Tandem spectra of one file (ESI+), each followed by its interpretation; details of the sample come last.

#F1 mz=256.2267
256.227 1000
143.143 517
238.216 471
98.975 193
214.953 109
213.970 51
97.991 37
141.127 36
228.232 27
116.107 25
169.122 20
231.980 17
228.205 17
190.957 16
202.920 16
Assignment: C15H30NO2+; most likely C15H29NO2 as [M+H]+. No structure assigned. RT = 13 s.
Peaks:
m/z 116.107 C6H14NO+
m/z 141.127 C9H17O+
m/z 143.143 C9H19O+
m/z 228.232 C14H30NO+
m/z 238.216 C15H28NO+
m/z 256.227 C15H30NO2+ precursor

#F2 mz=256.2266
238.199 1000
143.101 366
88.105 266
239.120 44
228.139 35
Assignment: Best ion formula, uncertain: C15H30NO2+. Some main peaks are unassigned, so the spectrum may be mixed. RT = 370 s

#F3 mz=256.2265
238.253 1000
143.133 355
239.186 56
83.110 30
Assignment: Best ion formula, uncertain: C15H30NO2+. Some main peaks are unassigned, so the spectrum may be mixed. RT = 145 s

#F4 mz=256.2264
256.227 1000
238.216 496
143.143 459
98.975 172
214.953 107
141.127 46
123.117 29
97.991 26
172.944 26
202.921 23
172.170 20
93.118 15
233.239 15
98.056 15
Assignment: C15H30NO2+; most likely C15H29NO2 as [M+H]+. No structure assigned. RT = 92 s.
Peaks:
m/z 123.117 C9H15+
m/z 141.127 C9H17O+
m/z 143.143 C9H19O+
m/z 172.170 C10H22NO+
m/z 238.216 C15H28NO+
m/z 256.227 C15H30NO2+ precursor

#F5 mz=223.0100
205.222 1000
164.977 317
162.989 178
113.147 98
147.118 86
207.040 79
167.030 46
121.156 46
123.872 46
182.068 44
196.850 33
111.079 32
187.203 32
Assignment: Losses from the precursor: C2H4O2 to 162.989. RT = 120 s

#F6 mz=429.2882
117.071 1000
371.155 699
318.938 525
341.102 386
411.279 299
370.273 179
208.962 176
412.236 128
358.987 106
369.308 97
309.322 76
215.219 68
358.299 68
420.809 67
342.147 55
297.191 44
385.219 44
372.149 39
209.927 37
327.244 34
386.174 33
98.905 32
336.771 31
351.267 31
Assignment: Losses from the precursor: H2O to 411.279. RT = 147 s

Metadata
MS platform: LTQ Velos ETD
Run details: run type: blank; method: LC-MS/MS lipidomics, positive mode
Study: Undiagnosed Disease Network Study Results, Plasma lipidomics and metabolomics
